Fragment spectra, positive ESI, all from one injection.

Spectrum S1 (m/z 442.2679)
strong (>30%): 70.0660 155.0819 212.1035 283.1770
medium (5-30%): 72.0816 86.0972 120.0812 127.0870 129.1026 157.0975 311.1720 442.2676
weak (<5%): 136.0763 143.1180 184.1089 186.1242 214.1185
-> Likely formula C20H35N5O6 ([M+H]+, ion C20H36N5O6+). Class: Polypeptides. Elutes at 189 s.

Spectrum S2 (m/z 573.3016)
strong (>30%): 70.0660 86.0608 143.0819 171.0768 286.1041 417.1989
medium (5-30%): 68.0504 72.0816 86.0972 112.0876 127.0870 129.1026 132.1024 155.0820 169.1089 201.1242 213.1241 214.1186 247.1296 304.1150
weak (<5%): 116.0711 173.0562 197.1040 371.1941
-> Best ion formula, uncertain: C23H41N8O9+. This spectrum alone may not be enough to confirm it. Elutes at 189 s.
Ranked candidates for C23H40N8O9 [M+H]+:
CC(NC(=O)CNC(=O)C1CC(O)CN1C(=O)C(CCC(N)=O)NC(=O)CN)C(=O)NC(CCCCN)C(=O)O (in silico): 0.10
other: 0.90

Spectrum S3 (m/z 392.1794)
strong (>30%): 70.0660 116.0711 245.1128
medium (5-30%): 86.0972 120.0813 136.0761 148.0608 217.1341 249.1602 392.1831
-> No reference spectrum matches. No confident formula. Fragments with one fitting formula: 136.0761 C8H10NO+, 120.0813 C8H10N+, 116.0711 C5H10NO2+, 86.0972 C5H12N+. Commonly read as 136.0761 (tyrosine immonium), 120.0813 (phenylalanine immonium), though other structures fit. Elutes at 190 s.

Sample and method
Organism: Bacteroides vulgatus
Instrument: Q Exactive
Strain: ATCC 8482
Method: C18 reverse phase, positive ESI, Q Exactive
Treatment: chemical mixture added
Time: 24 h
Extract: methanol-water 4:1
Data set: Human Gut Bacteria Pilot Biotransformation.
